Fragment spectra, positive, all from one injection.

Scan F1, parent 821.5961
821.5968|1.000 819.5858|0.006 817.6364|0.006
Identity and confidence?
Tentative composition C42H86NaO13+. Another ion of the same compound would help confirm this. Elutes at 490 s.

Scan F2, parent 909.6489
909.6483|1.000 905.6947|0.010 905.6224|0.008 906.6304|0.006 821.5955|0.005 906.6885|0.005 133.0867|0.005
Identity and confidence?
Tentative composition C46H94NaO15+. Another ion of the same compound would help confirm this. Elutes at 490 s.

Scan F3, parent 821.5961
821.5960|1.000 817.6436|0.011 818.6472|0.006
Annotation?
Tentative composition C42H86NaO13+. Another ion of the same compound would help confirm this. Elutes at 490 s.

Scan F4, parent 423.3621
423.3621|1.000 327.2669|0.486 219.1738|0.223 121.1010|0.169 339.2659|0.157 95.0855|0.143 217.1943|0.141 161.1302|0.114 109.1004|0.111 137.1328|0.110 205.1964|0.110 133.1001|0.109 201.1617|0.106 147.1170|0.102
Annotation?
Likely formula C30H46O ([M+H]+, ion C30H47O+). Elutes at 491 s.
Peak formulas, by exact mass: 423.3621 = precursor; 327.2669 = C23H35O+ (loss of C7H12); 219.1738 = C15H23O+; 217.1943 = C16H25+; 147.1170 = C11H15+; 137.1328 = C10H17+; 133.1001 = C10H13+; 121.1010 = C9H13+; 109.1004 = C8H13+; 95.0855 = C7H11+

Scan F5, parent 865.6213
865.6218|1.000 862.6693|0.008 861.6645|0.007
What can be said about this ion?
Tentative composition C44H90NaO14+. Another ion of the same compound would help confirm this. Elutes at 491 s.

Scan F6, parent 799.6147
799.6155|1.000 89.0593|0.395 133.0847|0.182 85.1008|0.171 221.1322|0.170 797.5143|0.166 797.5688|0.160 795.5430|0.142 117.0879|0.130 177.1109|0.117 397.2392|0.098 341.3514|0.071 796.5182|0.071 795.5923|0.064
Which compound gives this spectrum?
Likely formula C42H86O13 ([M+H]+, ion C42H87O13+). Elutes at 491 s.

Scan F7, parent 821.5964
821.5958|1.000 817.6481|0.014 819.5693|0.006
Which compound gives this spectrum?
Tentative composition C42H86NaO13+. Another ion of the same compound would help confirm this. Elutes at 491 s.

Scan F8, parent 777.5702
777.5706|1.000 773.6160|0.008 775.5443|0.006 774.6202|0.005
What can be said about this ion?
Tentative composition C40H82NaO12+. Another ion of the same compound would help confirm this. Elutes at 492 s.

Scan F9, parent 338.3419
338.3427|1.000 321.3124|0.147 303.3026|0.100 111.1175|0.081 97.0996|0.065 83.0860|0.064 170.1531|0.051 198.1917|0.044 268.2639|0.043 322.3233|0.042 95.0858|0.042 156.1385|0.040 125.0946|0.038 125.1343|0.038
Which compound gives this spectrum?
The ion is C22H44NO+. Elutes at 493 s.

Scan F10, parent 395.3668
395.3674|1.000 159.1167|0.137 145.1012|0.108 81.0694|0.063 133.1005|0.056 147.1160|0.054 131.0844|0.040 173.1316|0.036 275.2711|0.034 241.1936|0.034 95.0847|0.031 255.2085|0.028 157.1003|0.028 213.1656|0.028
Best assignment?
Tentative composition C29H47+. Likely class: Steroids and steroid derivatives. Elutes at 494 s.
Peak formulas, by exact mass: 395.3674 = precursor; 241.1936 = C18H25+; 173.1316 = C13H17+; 159.1167 = C12H15+; 157.1003 = C12H13+; 147.1160 = C11H15+; 145.1012 = C11H13+; 133.1005 = C10H13+; 131.0844 = C10H11+; 95.0847 = C7H11+; 81.0694 = C6H9+
Structure candidates, most likely first: Ikshusterol, CCC(CCC(C)C1CCC2C3C(O)C=C4CC(O)CCC4(C)C3CCC12C)C(C)C as [M+H-2H2O]+, p=19%; Stigmast-4-ene-3,6-diol, CCC(CCC(C)C1CCC2C3CC(O)C4=CC(O)CCC4(C)C3CCC12C)C(C)C as [M+H-2H2O]+, p=4%; CCC(CCC(C)C1CCC2C3C=CC4=CC=CCC4(C)C3CCC12C)C(C)C as [M+H]+, p=4%; none of these, p=73%

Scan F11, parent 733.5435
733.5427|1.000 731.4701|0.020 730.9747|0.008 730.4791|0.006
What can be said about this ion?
Tentative composition C38H78NaO11+. Another ion of the same compound would help confirm this. Elutes at 494 s.

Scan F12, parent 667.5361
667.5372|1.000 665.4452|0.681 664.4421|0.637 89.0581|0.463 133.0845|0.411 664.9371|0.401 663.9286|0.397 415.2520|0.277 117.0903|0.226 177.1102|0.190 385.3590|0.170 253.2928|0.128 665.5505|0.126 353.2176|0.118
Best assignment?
Tentative composition C36H75O10+. Much of the strong signal is not assigned to this ion. Elutes at 495 s.

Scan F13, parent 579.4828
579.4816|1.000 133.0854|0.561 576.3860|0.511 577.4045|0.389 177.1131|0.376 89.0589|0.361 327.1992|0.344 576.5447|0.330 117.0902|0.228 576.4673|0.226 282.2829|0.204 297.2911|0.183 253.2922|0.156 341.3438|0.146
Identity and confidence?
Likely formula C32H66O8 ([M+H]+, ion C32H67O8+). Elutes at 497 s.

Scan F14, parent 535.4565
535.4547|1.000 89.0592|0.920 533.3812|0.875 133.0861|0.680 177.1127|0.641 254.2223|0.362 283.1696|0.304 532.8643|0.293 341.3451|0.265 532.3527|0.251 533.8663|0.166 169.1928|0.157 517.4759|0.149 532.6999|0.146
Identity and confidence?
Tentative composition C30H63O7+. A better scan would help confirm this. Elutes at 499 s.

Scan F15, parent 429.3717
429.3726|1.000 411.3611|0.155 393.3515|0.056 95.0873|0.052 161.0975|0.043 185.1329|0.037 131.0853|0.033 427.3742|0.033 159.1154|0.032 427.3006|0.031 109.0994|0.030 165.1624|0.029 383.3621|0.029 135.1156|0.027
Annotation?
The ion is C29H49O2+. Elutes at 500 s.
